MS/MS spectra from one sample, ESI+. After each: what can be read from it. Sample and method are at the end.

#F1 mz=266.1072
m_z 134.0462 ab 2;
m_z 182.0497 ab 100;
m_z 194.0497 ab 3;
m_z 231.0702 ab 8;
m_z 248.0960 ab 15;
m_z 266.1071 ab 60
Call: [M+H]+ of C11H15N5OS, probably CSc1nc(NCC=C(C)CO)c2[nH]cnc2n1. Likely class: Imidazopyrimidines. Observed at 4.6 min.
Peaks:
  m/z 182.0497 C6H8N5S+ (piece *Nc1nc(SC)nc2nc[nH]c12)
  m/z 231.0702 C11H11N4S+ loss of H2O + NH3
  m/z 248.0960 C11H14N5S+ loss of H2O
  m/z 266.1071 C11H16N5OS+ (precursor)
Chance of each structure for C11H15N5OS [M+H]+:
  80% CSc1nc(NCC=C(C)CO)c2[nH]cnc2n1
  20% not listed

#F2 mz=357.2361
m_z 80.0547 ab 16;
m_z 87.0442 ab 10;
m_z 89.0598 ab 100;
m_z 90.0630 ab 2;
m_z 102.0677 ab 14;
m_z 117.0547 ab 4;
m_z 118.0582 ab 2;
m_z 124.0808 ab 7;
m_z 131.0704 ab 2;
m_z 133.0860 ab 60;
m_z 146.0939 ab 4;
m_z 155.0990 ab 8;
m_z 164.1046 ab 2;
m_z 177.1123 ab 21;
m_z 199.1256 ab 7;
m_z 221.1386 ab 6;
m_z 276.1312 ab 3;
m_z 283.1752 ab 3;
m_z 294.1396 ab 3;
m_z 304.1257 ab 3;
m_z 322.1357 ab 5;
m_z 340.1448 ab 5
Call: Small ions: 133.0860 C6H13O3+, 89.0598 C4H9O2+, 87.0442 C4H7O2+. No formula scored well. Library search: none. Observed at 4.7 min.

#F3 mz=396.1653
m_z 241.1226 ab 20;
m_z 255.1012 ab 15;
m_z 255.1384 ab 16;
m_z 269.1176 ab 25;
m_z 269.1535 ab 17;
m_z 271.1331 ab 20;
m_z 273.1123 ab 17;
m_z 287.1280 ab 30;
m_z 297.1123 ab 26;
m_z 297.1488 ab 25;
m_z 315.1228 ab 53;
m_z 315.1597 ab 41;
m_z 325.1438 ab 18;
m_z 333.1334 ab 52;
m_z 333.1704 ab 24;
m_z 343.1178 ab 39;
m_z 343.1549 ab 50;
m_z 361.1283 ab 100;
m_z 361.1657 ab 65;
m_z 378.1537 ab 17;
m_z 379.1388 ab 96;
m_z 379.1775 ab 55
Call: C19H26NO8+; most likely C19H22O8 as [M+NH4]+. No structure assigned. Observed at 4.8 min.
Peaks:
  m/z 241.1226 C16H17O2+
  m/z 255.1012 C16H15O3+
  m/z 255.1384 C17H19O2+
  m/z 269.1176 C17H17O3+
  m/z 269.1535 C18H21O2+
  m/z 271.1331 C17H19O3+
  m/z 273.1123 C16H17O4+
  m/z 287.1280 C17H19O4+
  m/z 297.1123 C18H17O4+ loss of CH9NO4
  m/z 315.1228 C18H19O5+ loss of CH7NO3
  m/z 333.1334 C18H21O6+ loss of CH5NO2
  m/z 343.1178 C19H19O6+ loss of 2 H2O + NH3
  m/z 361.1283 C19H21O7+ loss of H2O + NH3
  m/z 379.1388 C19H23O8+ loss of NH3

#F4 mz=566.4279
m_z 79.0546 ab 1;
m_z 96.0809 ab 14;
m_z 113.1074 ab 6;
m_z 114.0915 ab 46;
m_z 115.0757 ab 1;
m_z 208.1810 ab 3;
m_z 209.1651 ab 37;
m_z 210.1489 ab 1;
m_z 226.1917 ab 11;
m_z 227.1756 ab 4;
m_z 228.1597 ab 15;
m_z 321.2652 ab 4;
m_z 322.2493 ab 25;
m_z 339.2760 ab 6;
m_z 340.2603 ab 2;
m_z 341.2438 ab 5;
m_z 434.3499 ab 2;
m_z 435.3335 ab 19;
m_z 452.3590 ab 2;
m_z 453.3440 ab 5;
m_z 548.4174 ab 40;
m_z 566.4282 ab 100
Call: Tentatively O=C1CCCCCNC(=O)CCCCCNC(=O)CCCCCNC(=O)CCCCCNC(=O)CCCCCN1 (C30H55N5O5, [M+H]+). Observed at 4.7 min.
Peaks:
  m/z 96.0809 C6H10N+
  m/z 113.1074 C6H13N2+
  m/z 114.0915 C6H12NO+
  m/z 208.1810 C12H22N3+
  m/z 209.1651 C12H21N2O+
  m/z 226.1917 C12H24N3O+
  m/z 227.1756 C12H23N2O2+
  m/z 228.1597 C12H22NO3+
  m/z 321.2652 C18H33N4O+
  m/z 322.2493 C18H32N3O2+
  m/z 339.2760 C18H35N4O2+
  m/z 340.2603 C18H34N3O3+
  m/z 341.2438 C18H33N2O4+
  m/z 434.3499 C24H44N5O2+
  m/z 435.3335 C24H43N4O3+
  m/z 452.3590 C24H46N5O3+
  m/z 453.3440 C24H45N4O4+
  m/z 548.4174 C30H54N5O4+ loss of H2O
  m/z 566.4282 C30H56N5O5+ (precursor)
Chance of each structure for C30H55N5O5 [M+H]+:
  58% O=C1CCCCCNC(=O)CCCCCNC(=O)CCCCCNC(=O)CCCCCNC(=O)CCCCCN1
  42% not listed

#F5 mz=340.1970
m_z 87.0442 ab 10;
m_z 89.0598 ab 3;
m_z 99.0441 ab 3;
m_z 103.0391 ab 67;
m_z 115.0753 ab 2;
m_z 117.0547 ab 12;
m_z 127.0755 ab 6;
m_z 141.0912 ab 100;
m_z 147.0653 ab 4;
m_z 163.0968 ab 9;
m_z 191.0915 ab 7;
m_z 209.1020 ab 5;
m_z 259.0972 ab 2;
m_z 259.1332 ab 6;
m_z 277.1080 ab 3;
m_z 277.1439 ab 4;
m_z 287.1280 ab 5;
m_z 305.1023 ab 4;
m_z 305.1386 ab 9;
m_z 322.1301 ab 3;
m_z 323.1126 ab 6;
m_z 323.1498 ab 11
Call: C14H30NO8+; most likely C14H26O8 as [M+NH4]+. No structure assigned. Observed at 4.7 min.
Peaks:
  m/z 87.0442 C4H7O2+
  m/z 103.0391 C4H7O3+
  m/z 117.0547 C5H9O3+
  m/z 127.0755 C7H11O2+
  m/z 141.0912 C8H13O2+
  m/z 147.0653 C6H11O4+
  m/z 163.0968 C7H15O4+
  m/z 191.0915 C8H15O5+
  m/z 209.1020 C8H17O6+

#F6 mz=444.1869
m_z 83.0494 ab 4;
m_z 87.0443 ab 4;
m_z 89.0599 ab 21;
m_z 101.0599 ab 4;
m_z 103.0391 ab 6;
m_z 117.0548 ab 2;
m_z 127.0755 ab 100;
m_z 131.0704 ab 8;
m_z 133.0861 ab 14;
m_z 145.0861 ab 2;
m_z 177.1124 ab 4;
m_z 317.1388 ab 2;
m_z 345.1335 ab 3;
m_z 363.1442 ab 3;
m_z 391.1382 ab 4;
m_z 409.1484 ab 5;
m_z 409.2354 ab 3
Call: C20H30NO10+; most likely C20H26O10 as [M+NH4]+. No structure assigned. A better scan would help confirm this. Observed at 4.8 min.
Peaks:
  m/z 89.0599 C4H9O2+
  m/z 103.0391 C4H7O3+
  m/z 127.0755 C7H11O2+
  m/z 131.0704 C6H11O3+
  m/z 133.0861 C6H13O3+
  m/z 177.1124 C8H17O4+

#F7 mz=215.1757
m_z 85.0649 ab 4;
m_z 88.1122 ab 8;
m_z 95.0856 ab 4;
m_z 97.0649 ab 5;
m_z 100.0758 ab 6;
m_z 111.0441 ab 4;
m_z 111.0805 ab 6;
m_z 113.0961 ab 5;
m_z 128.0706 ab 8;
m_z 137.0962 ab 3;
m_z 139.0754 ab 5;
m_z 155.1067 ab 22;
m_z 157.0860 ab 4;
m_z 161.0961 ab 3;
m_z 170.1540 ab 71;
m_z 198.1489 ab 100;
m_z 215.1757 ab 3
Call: Tentatively N'-pentylhexanediamide, CCCCCNC(=O)CCCCC(N)=O (C11H22N2O2, [M+H]+). Likely class: Fatty Acyls. Observed at 4.6 min.
Peaks:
  m/z 88.1122 C5H14N+
  m/z 97.0649 C6H9O+
  m/z 100.0758 C5H10NO+
  m/z 111.0441 C6H7O2+
  m/z 111.0805 C7H11O+
  m/z 113.0961 C7H13O+
  m/z 128.0706 C6H10NO2+ loss of C5H13N
  m/z 155.1067 C9H15O2+ loss of C2H8N2
  m/z 170.1540 C10H20NO+ loss of CH3NO
  m/z 198.1489 C11H20NO2+ loss of NH3
  m/z 215.1757 C11H23N2O2+ (precursor)
Chance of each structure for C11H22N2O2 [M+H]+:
  53% N'-pentylhexanediamide, CCCCCNC(=O)CCCCC(N)=O
  9% N'-(3-methylbutyl)hexanediamide, CC(C)CCNC(=O)CCCCC(N)=O
  38% not listed

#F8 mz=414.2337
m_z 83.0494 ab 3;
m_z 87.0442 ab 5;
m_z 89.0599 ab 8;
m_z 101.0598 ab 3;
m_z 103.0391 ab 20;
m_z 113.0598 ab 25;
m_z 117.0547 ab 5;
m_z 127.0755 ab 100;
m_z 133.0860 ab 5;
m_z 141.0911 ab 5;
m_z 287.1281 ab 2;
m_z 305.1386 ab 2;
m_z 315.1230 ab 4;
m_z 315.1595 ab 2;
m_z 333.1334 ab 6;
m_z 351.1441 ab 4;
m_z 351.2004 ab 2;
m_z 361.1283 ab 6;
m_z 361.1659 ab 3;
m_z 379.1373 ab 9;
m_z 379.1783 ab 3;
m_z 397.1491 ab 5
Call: Tentative composition C17H36NO10+. Observed at 4.8 min.
Peaks:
  m/z 87.0442 C4H7O2+
  m/z 89.0599 C4H9O2+
  m/z 103.0391 C4H7O3+
  m/z 113.0598 C6H9O2+
  m/z 117.0547 C5H9O3+
  m/z 127.0755 C7H11O2+
  m/z 133.0860 C6H13O3+
  m/z 141.0911 C8H13O2+

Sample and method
Source given for the study: Ocean Environmental Samples
Acquired on: Q Exactive
Sample: method: Q Exactive
Project: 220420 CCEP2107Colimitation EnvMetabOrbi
